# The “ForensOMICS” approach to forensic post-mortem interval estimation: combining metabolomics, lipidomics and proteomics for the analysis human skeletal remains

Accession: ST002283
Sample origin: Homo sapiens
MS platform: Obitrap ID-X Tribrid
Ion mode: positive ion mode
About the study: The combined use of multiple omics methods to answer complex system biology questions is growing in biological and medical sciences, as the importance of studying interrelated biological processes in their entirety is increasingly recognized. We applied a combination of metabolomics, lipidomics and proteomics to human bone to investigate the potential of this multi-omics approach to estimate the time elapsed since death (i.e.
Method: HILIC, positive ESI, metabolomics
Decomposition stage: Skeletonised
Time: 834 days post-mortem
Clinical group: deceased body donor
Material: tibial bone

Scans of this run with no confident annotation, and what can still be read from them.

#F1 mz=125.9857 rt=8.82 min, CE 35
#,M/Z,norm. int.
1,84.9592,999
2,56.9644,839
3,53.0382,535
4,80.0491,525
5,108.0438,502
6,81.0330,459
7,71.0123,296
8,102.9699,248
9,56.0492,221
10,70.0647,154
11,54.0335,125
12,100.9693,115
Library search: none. Formula: undetermined. The spectrum may be mixed.

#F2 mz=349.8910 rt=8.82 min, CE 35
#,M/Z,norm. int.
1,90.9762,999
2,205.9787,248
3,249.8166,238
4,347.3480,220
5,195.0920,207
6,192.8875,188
Reads as inorganic or metal-containing ion. Confidence 0.65.

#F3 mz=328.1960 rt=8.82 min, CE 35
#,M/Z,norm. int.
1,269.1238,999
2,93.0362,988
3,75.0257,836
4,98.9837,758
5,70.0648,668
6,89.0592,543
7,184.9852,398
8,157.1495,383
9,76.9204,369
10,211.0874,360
Ion formula probably C14H26N5O4+. This scan alone may not settle the call. Some main peaks are unassigned, so the spectrum may be mixed.

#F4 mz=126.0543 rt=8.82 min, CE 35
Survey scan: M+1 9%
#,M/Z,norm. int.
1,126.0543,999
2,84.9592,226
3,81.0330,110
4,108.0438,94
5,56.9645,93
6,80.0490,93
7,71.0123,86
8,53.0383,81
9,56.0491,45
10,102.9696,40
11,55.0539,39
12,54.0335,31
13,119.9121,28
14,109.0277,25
Ion formula C6H8NO2+; adduct and structure open. May be an in-source fragment. Confidence 0.98.
Peak assignments: m/z 53.0383 C4H5+ (loss of C2H3NO2) | m/z 54.0335 C3H4N+ (loss of C3H4O2) | m/z 55.0539 C4H7+ (loss of C2HNO2) | m/z 56.0491 C3H6N+ (loss of C3H2O2) | m/z 71.0123 C3H3O2+ (loss of C3H5N) | m/z 80.0490 C5H6N+ (loss of CH2O2) | m/z 81.0330 C5H5O+ (loss of CH3NO) | m/z 108.0438 C6H6NO+ (loss of H2O) | m/z 109.0277 C6H5O2+ (loss of NH3) | m/z 126.0543 precursor

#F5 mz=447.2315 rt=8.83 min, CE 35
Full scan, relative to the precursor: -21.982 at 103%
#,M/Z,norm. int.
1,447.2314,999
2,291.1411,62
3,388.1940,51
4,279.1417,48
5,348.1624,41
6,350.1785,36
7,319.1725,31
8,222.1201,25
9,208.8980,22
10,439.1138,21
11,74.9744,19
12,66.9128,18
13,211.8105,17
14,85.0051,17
C19H32N6NaO5+; most likely C19H32N6O5 as [M+Na]+. No structure assigned. Another ion of the same compound would help confirm this. Confidence 0.84.
Peak assignments: m/z 222.1201 C9H17N3NaO2+ | m/z 279.1417 C11H20N4NaO3+ | m/z 291.1411 C12H20N4NaO3+ | m/z 319.1725 C14H24N4NaO3+ | m/z 348.1624 C14H23N5NaO4+ (loss of C5H9NO) | m/z 350.1785 C14H25N5NaO4+ (loss of C5H7NO) | m/z 388.1940 C17H27N5NaO4+ (loss of C2H5NO) | m/z 447.2314 precursor

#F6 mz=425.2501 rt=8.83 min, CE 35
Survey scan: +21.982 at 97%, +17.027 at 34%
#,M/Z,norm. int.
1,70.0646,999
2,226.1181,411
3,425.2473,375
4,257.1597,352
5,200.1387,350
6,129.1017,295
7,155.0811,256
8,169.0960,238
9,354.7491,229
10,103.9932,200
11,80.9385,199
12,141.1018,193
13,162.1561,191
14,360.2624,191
C19H33N6O5+; most likely C19H32N6O5 as [M+H]+. No structure assigned. This scan alone may not settle the call. Confidence 0.85.
Peak assignments: m/z 70.0646 C4H8N+ | m/z 129.1017 C6H13N2O+ | m/z 141.1018 C7H13N2O+ | m/z 155.0811 C7H11N2O2+ | m/z 169.0960 C8H13N2O2+ | m/z 200.1387 C9H18N3O2+ | m/z 226.1181 C10H16N3O3+ | m/z 257.1597 C11H21N4O3+ | m/z 425.2473 precursor

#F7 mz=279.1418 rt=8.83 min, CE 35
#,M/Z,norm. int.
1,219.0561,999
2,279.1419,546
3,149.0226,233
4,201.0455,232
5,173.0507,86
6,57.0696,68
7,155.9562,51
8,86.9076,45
Ion formula C11H20N4NaO3+; adduct and structure open. Another ion of the same compound would help confirm this. The spectrum may be mixed.

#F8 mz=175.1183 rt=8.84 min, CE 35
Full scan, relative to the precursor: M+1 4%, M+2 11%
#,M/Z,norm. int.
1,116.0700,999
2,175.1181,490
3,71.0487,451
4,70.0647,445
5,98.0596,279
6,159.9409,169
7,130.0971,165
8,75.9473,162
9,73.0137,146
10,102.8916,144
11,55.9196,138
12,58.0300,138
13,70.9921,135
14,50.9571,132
[M+H]+ of C6H14N4O2; best candidate, uncertain: Arginine, NC(N)=NCCCC(N)C(=O)O. Confidence 0.55.
Chance of each structure for C6H14N4O2 [M+H]+: Arginine, NC(N)=NCCCC(N)C(=O)O 0.55 | 5-amino-5-(diaminomethylideneamino)pentanoic acid, NC(N)=NC(N)CCCC(=O)O 0.04 | not listed 0.41
Peak assignments: m/z 70.0647 C4H8N+ | m/z 71.0487 C4H7O+ | m/z 98.0596 C5H8NO+ (loss of CH7N3O) | m/z 116.0700 C5H10NO2+ (loss of CH5N3) | m/z 130.0971 C5H12N3O+ (loss of CH3NO) | m/z 175.1181 precursor

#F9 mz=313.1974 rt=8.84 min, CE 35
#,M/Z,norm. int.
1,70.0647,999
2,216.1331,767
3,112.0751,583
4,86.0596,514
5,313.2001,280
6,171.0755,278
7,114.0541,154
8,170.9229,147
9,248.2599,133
C13H25N6O3+; most likely C13H24N6O3 as [M+H]+. No structure assigned. Class: Carboxylic acids and derivatives. This scan alone may not settle the call. Confidence 0.86. The spectrum may be mixed.
Chance of each structure for C13H24N6O3 [M+H]+: NC(=O)C1CCCN1C(=O)CNC(=O)CCCCN=C(N)N (in silico) 0.17 | not listed 0.83
Peak assignments: m/z 70.0647 C4H8N+ | m/z 86.0596 C4H8NO+ | m/z 112.0751 C6H10NO+ | m/z 114.0541 C5H8NO2+ | m/z 171.0755 C7H11N2O3+ | m/z 216.1331 C9H18N3O3+ (loss of C4H7N3) | m/z 313.2001 precursor

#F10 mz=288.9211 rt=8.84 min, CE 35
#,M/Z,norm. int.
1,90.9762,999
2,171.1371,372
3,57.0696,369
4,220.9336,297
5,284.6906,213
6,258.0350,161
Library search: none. Formula: undetermined.

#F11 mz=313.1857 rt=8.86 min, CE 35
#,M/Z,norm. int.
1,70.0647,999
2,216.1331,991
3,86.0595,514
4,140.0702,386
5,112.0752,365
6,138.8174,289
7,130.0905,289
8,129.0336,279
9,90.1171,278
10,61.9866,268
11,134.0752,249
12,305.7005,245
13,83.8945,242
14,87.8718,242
Ion formula probably C14H25N4O4+. Confidence 0.64. The spectrum may be mixed.
Peak assignments: m/z 70.0647 C4H8N+ | m/z 86.0595 C4H8NO+ | m/z 112.0752 C6H10NO+ | m/z 129.0336 C9H5O+ | m/z 140.0702 C7H10NO2+ | m/z 216.1331 C9H18N3O3+ (loss of C5H7NO)

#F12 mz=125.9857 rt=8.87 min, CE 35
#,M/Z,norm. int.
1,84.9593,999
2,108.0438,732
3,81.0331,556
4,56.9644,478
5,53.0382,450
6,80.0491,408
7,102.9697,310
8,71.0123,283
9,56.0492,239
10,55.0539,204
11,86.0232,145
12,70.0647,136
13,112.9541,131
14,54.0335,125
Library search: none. Formula: undetermined. The spectrum may be mixed.

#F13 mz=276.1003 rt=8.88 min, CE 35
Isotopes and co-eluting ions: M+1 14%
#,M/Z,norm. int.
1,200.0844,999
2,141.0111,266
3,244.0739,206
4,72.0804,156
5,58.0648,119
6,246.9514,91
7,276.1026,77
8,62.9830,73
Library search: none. Candidate ion formulas, none certain: C10H18N3O4S+, score 0.89. If right, neutral C10H17N3O4S, [M+H]+. Assuming C10H18N3O4S+: fragments: 244.0739 C9H14N3O3S+, 200.0844 C8H14N3OS+, 141.0111 C5H5N2OS+, 72.0804 C4H10N+, 58.0648 C3H8N+. Precursor loses CH4O to 244.0739.

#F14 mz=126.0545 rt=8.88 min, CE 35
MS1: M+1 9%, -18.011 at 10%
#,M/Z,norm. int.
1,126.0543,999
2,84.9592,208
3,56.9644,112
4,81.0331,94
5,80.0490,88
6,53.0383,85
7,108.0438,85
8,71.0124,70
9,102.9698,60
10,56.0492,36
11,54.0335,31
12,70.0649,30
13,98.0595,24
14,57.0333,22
Ion formula C6H8NO2+; adduct and structure open. May be an in-source fragment. Confidence 0.98.
Peak assignments: m/z 53.0383 C4H5+ (loss of C2H3NO2) | m/z 54.0335 C3H4N+ (loss of C3H4O2) | m/z 56.0492 C3H6N+ (loss of C3H2O2) | m/z 57.0333 C3H5O+ (loss of C3H3NO) | m/z 70.0649 C4H8N+ (loss of C2O2) | m/z 71.0124 C3H3O2+ (loss of C3H5N) | m/z 80.0490 C5H6N+ (loss of CH2O2) | m/z 81.0331 C5H5O+ (loss of CH3NO) | m/z 98.0595 C5H8NO+ (loss of CO) | m/z 108.0438 C6H6NO+ (loss of H2O) | m/z 126.0543 precursor

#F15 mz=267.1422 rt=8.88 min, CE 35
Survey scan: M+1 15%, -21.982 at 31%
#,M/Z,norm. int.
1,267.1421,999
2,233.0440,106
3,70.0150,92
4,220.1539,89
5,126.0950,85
Ion formula probably C10H20N4NaO3+. Another ion of the same compound would help confirm this.
